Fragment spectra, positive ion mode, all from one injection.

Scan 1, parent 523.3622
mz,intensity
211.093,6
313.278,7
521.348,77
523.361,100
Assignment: Tentative composition C28H52NaO7+. Retention 9.0 min.

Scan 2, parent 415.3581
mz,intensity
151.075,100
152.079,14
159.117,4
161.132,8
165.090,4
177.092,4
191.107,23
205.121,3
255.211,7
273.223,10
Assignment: Tentative composition C28H47O2+. Class: Prenol lipids. Retention 9.1 min.
Chance of each structure for C28H46O2 [M+H]+: CC(C)=CCCC(C)CCCC(C)CCCC1(C)CCc2cc(O)c(C)c(C)c2O1 (0.16); CC(C)=CCCC(C)CCCC(C)CCCC1(C)CCc2c(C)c(O)cc(C)c2O1 (0.13); something else (0.71)
Assigned peaks: 151.075 C9H11O2+; 161.132 C12H17+; 165.090 C10H13O2+; 177.092 C11H13O2+; 191.107 C12H15O2+; 255.211 C19H27+; 273.223 C19H29O+

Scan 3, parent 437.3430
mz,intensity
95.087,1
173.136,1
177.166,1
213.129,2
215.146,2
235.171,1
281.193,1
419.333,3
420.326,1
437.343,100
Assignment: Tentative composition C30H45O2+. Retention 9.3 min.
Assigned peaks: 95.087 C7H11+; 213.129 C15H17O+; 235.171 C15H23O2+; 281.193 C20H25O+; 419.333 C30H43O+ (loss of H2O); 437.343 precursor

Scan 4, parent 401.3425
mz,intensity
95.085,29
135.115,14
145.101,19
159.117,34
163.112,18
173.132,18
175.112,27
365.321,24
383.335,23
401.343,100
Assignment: Ion C27H45O2+, likely [M+H]+ of C27H44O2; structure open. Class: Steroids and steroid derivatives. This scan alone may not settle the call. Retention 9.4 min.
Chance of each structure for C27H44O2 [M+H]+: 7-Oxocholesterol, CC(C)CCCC(C)C1CCC2C3C(=O)C=C4CC(O)CCC4(C)C3CCC12C (0.18); alfacalcidol, C=C1C(=CC=C2CCCC3(C)C2CCC3C(C)CCCC(C)C)CC(O)CC1O (0.15); 5alpha-Cholestane-3,6-dione, CC(C)CCCC(C)C1CCC2C3CC(=O)C4CC(=O)CCC4(C)C3CCC12C (0.08); cholesta-5,7-dien-3beta,4beta-diol, CC(C)CCCC(C)C1CCC2C3=CC=C4C(O)C(O)CCC4(C)C3CCC21C (0.08); CC(C)CCCC(C)C1CCC2C3CC4=C5CC(O)CC(O4)C5(C)C3CCC12C (0.05); something else (0.46)
Assigned peaks: 95.085 C7H11+; 135.115 C10H15+; 145.101 C11H13+; 159.117 C12H15+; 163.112 C11H15O+; 173.132 C13H17+; 175.112 C12H15O+; 365.321 C27H41+ (loss of 2 H2O); 383.335 C27H43O+ (loss of H2O); 401.343 precursor

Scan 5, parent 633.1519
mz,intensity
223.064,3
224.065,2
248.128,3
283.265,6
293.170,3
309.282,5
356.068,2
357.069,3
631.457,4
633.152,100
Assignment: Likely siloxane background ion. This scan alone may not settle the call. Retention 9.5 min.

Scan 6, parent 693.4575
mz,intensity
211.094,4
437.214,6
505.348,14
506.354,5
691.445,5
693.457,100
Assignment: Tentative composition C37H66NaO10+. Retention 9.5 min.
Assigned peaks: 437.214 C21H34NaO8+; 693.457 precursor

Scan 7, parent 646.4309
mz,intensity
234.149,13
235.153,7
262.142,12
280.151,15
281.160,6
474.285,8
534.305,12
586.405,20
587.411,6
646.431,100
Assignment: Tentative composition C35H61NNaO8+. This scan alone may not settle the call. Retention 9.5 min.
Assigned peaks: 234.149 C14H20NO2+; 235.153 C11H23O5+; 281.160 C12H25O7+; 474.285 C25H41NNaO6+; 534.305 C27H45NNaO8+; 586.405 C33H57NNaO6+ (loss of C2H4O2); 646.431 precursor

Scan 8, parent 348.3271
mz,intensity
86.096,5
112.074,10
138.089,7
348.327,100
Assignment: Tentative composition C23H42NO+. Retention 9.6 min.
Assigned peaks: 86.096 C5H12N+; 112.074 C6H10NO+; 348.327 precursor

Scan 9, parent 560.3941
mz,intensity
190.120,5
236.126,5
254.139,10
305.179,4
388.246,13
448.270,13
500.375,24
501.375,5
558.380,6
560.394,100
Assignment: Ion C31H55NNaO6+, likely [M+Na]+ of C31H55NO6; structure open. Retention 9.6 min.
Assigned peaks: 388.246 C21H35NNaO4+; 448.270 C23H39NNaO6+; 560.394 precursor

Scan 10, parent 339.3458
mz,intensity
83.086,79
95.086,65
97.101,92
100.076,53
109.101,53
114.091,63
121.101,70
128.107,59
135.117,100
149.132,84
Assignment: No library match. Formula: undetermined. By mass alone: 97.101 C7H13+, 83.086 C6H11+. Retention 9.7 min.

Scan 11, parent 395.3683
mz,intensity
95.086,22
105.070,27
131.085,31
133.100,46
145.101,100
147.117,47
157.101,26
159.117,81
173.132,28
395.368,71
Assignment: Tentative composition C29H47+. Class: Steroids and steroid derivatives. Retention 9.7 min.
Chance of each structure: Ikshusterol, CCC(CCC(C)C1CCC2C3C(O)C=C4CC(O)CCC4(C)C3CCC12C)C(C)C as [M+H-2H2O]+ (0.19); Stigmast-4-ene-3,6-diol, CCC(CCC(C)C1CCC2C3CC(O)C4=CC(O)CCC4(C)C3CCC12C)C(C)C as [M+H-2H2O]+ (0.04); CCC(CCC(C)C1CCC2C3C=CC4=CC=CCC4(C)C3CCC12C)C(C)C as [M+H]+ (0.04); something else (0.73)
Assigned peaks: 95.086 C7H11+; 105.070 C8H9+; 131.085 C10H11+; 133.100 C10H13+; 145.101 C11H13+; 147.117 C11H15+; 157.101 C12H13+; 159.117 C12H15+; 173.132 C13H17+; 395.368 precursor

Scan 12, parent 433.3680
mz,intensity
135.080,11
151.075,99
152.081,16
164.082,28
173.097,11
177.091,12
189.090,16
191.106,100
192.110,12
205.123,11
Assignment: Tentative composition C28H49O3+. Class: Prenol lipids. Retention 9.8 min.
Chance of each structure for C28H48O3 [M+H]+: 13'-Hydroxy-gamma-tocopherol, Cc1c(O)cc2c(c1C)OC(C)(CCCC(C)CCCC(C)CCCC(C)CO)CC2 (0.10); Cc1c(O)cc2c(c1C)OC(C)(CCCC(C)CCCC(C)CCCC(C)C)C(O)C2 (in silico) (0.03); Cc1cc(O)c(C)c2c1OC(C)(CCCC(C)CCCC(C)CCCC(C)CO)CC2 (in silico) (0.03); something else (0.84)
Assigned peaks: 135.080 C9H11O+; 151.075 C9H11O2+; 173.097 C12H13O+; 177.091 C11H13O2+; 189.090 C12H13O2+; 191.106 C12H15O2+; 205.123 C13H17O2+

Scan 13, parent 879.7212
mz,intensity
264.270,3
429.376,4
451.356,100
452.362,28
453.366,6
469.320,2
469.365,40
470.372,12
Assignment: Tentative composition C58H96NaO4+. Class: Steroids and steroid derivatives. Retention 9.9 min.

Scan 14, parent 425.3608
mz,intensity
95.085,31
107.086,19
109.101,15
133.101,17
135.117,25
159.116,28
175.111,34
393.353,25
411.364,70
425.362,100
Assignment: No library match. Formula: undetermined. By mass alone: 107.086 C8H11+. Retention 9.9 min.

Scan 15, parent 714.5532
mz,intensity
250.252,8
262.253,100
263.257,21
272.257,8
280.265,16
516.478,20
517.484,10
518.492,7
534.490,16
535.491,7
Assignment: Tentatively the lipid HexCer 34:2;O3 (C40H75NO9, [M+H]+). Retention 9.9 min.
Assigned peaks: 250.252 C17H32N+; 262.253 C18H32N+; 272.257 C16H34NO2+; 280.265 C18H34NO+; 516.478 C34H62NO2+; 518.492 C34H64NO2+; 534.490 C34H64NO3+; 535.491 C38H63O+

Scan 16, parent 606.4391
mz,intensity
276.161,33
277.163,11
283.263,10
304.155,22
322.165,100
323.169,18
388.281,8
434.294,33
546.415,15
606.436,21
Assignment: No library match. Tentative formulas, best first: C35H60NO7+ 0.29. Losses from the precursor: C2H4O2 to 546.415. Retention 10.0 min.

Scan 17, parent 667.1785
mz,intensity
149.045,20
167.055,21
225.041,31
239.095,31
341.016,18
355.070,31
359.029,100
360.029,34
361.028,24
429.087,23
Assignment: Likely siloxane background ion. Retention 10.0 min.

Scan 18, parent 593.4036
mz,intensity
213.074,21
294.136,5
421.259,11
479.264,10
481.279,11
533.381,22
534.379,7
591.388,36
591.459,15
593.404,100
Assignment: Composition C32H58NaO8+; not identified further. Class: Carboxylic acids and derivatives. Retention 10.0 min.
Assigned peaks: 421.259 C22H38NaO6+; 479.264 C24H40NaO8+; 481.279 C24H42NaO8+; 533.381 C30H54NaO6+ (loss of C2H4O2); 593.404 precursor

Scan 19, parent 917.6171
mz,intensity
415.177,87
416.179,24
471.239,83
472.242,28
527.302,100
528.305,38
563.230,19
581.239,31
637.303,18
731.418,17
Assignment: [M+H]+ of C56H84O10; best candidate, uncertain: CC(C)(C)c1cc(CCC(=O)OCC(CO)(COC(=O)CCc2cc(C(C)(C)C)c(O)c(C(C)(C)C)c2)COC(=O)CCc2cc(C(C)(C)C)c(O)c(C(C)(C)C)c2)cc(C(C)(C)C)c1O. This scan alone may not settle the call. Retention 10.1 min.
Chance of each structure for C56H84O10 [M+H]+: CC(C)(C)c1cc(CCC(=O)OCC(CO)(COC(=O)CCc2cc(C(C)(C)C)c(O)c(C(C)(C)C)c2)COC(=O)CCc2cc(C(C)(C)C)c(O)c(C(C)(C)C)c2)cc(C(C)(C)C)c1O (0.68); something else (0.32)
Assigned peaks: 415.177 C23H27O7+; 471.239 C27H35O7+; 527.302 C31H43O7+; 563.230 C32H35O9+; 581.239 C32H37O10+; 637.303 C36H45O10+; 731.418 C44H59O9+

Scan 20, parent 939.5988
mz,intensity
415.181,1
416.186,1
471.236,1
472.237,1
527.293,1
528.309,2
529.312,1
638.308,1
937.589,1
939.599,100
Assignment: [M+Na]+ of C56H84O10; best candidate, uncertain: CC(C)(C)c1cc(CCC(=O)OCC(CO)(COC(=O)CCc2cc(C(C)(C)C)c(O)c(C(C)(C)C)c2)COC(=O)CCc2cc(C(C)(C)C)c(O)c(C(C)(C)C)c2)cc(C(C)(C)C)c1O. Another ion of the same compound would help confirm this. Retention 10.1 min.
Assigned peaks: 527.293 C29H44NaO7+; 939.599 precursor

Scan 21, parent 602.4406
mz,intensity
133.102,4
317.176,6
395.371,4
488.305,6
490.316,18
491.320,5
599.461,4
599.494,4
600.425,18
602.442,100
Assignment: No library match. Tentative formulas, best first: C36H60NO6+ 0.27. Retention 10.2 min.

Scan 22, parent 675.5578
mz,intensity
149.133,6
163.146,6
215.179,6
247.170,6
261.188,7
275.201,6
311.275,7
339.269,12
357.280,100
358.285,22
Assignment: Ion C42H75O6+, likely [M+H]+ of C42H74O6; structure open. Class: Steroids and steroid derivatives. Retention 10.3 min.
Chance of each structure for C42H74O6 [M+H]+: CCCCCCC(O)CCCCCCCCCCC(=O)OC1CCC2(C)C(CCC3C2CC(O)C2(C)C(C(C)CCC(=O)O)CCC32)C1 (in silico) (0.08); CCCCCCC(O)CCCCCCCCCCC(=O)OC1CCC2(C)C(C1)CC(O)C1C2CCC2(C)C(C(C)CCC(=O)O)CCC12 (in silico) (0.06); something else (0.86)
Assigned peaks: 149.133 C11H17+; 215.179 C16H23+; 247.170 C16H23O2+; 261.188 C17H25O2+; 275.201 C18H27O2+; 311.275 C23H35+; 339.269 C24H35O+; 357.280 C24H37O2+

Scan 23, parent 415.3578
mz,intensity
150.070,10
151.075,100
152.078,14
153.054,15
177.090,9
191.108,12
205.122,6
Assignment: Tentative composition C28H47O2+. Class: Prenol lipids. Retention 10.4 min.
Chance of each structure for C28H46O2 [M+H]+: CC(C)=CCCC(C)CCCC(C)CCCC1(C)CCc2cc(O)c(C)c(C)c2O1 (0.15); CC(C)=CCCC(C)CCCC(C)CCCC1(C)CCc2c(C)c(O)cc(C)c2O1 (0.13); something else (0.72)
Assigned peaks: 151.075 C9H11O2+; 177.090 C11H13O2+; 191.108 C12H15O2+; 205.122 C13H17O2+

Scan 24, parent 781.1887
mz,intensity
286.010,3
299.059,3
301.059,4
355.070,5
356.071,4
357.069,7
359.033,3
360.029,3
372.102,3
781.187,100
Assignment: Likely siloxane background ion. This scan alone may not settle the call. Retention 10.5 min.

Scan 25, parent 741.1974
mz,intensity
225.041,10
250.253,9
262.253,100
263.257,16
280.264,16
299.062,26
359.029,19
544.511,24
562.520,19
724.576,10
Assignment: Likely siloxane background ion. Retention 10.5 min.

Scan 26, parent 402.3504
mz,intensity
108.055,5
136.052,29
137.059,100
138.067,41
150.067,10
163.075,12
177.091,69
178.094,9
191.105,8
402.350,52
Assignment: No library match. Tentative formulas, best first: C25H44N3O+ 0.09. Retention 10.5 min.

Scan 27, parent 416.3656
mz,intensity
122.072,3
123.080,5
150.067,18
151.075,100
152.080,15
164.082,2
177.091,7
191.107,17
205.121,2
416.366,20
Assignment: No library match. Tentative formulas, best first: C26H46N3O+ 0.60; C24H51NO2P+ 0.36. If right, neutral C26H45N3O, [M+H]+. Under C26H46N3O+: assigned ions: 150.067 C7H8N3O+, 123.080 C8H11O+. Retention 10.8 min.

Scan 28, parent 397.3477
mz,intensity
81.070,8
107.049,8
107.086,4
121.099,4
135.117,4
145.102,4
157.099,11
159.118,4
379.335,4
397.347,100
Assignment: Composition C28H45O+; not identified further. Class: Steroids and steroid derivatives. Retention 10.9 min.
Chance of each structure: Vitamin D2, C=C1CCC(O)CC1=CC=C1CCCC2(C)C1CCC2C(C)C=CC(C)C(C)C as [M+H]+ (0.30); CC(C)C(C)CCC(C)C1CCC2C3C=CC4=CC(O)=CCC4(C)C3CCC12C as [M+H]+ (0.10); 7-Ketocampesterol, CC(C)C(C)CCC(C)C1CCC2C3C(=O)C=C4CC(O)CCC4(C)C3CCC12C as [M+H-H2O]+ (0.09); C=C1C(=CC=C2CCCC3(C)C2CCC3C(C)CCC(C)C(C)C)CC(O)CC1O as [M+H-H2O]+ (0.08); 6beta-Hydroxycampest-4-en-3-one, CC(C)C(C)CCC(C)C1CCC2C3CC(O)C4=CC(=O)CCC4(C)C3CCC12C as [M+H-H2O]+ (0.06); something else (0.37)
Assigned peaks: 81.070 C6H9+; 107.049 C7H7O+; 107.086 C8H11+; 121.099 C9H13+; 135.117 C10H15+; 145.102 C11H13+; 159.118 C12H15+; 379.335 C28H43+ (loss of H2O); 397.347 precursor

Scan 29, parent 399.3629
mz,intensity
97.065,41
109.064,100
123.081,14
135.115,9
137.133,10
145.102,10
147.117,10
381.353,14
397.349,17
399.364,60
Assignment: [M+H]+ of C28H46O; best candidate, uncertain: campest-4-en-3-one, CC(C)C(C)CCC(C)C1CCC2C3CCC4=CC(=O)CCC4(C)C3CCC12C. Class: Steroids and steroid derivatives. Retention 10.9 min.
Chance of each structure for C28H46O [M+H]+: campest-4-en-3-one, CC(C)C(C)CCC(C)C1CCC2C3CCC4=CC(=O)CCC4(C)C3CCC12C (0.67); CCC(C)CCCC(C)C1CCC2C3CCC4=CC(=O)CCC4(C)C3CCC12C (0.03); something else (0.30)
Assigned peaks: 97.065 C6H9O+; 109.064 C7H9O+; 123.081 C8H11O+; 135.115 C10H15+; 137.133 C10H17+; 145.102 C11H13+; 147.117 C11H15+; 381.353 C28H45+ (loss of H2O); 399.364 precursor

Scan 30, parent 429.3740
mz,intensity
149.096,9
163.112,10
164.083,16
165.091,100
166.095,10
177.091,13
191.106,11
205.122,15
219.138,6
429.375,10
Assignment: Ion C29H49O2+, likely [M+H]+ of C29H48O2; structure open. Class: Prenol lipids. Retention 11.0 min.
Chance of each structure for C29H48O2 [M+H]+: C=C(C)CCCC(C)CCCC(C)CCCC1(C)CCc2c(C)c(O)c(C)c(C)c2O1 (0.30); C=C(C)C(CCC(C)CCCC(C)C)CCC1(C)CCc2c(C)c(O)c(C)c(C)c2O1 (0.03); something else (0.67)
Assigned peaks: 149.096 C10H13O+; 163.112 C11H15O+; 165.091 C10H13O2+; 177.091 C11H13O2+; 191.106 C12H15O2+; 205.122 C13H17O2+; 219.138 C14H19O2+; 429.375 precursor

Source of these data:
Species: Homo sapiens
Instrument: maXis
Preparation in this study: Standard methanol extraction of feces; C18 reversed-phase UHPLC; Bruker maXis Impact Q-TOF, positive mode LC-MS/MS.
Study design: Untargeted LC-MS/MS metabolomics of human fecal samples extracted with methanol.
This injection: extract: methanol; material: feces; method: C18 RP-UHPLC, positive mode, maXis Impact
Dataset: DDW fecal samples
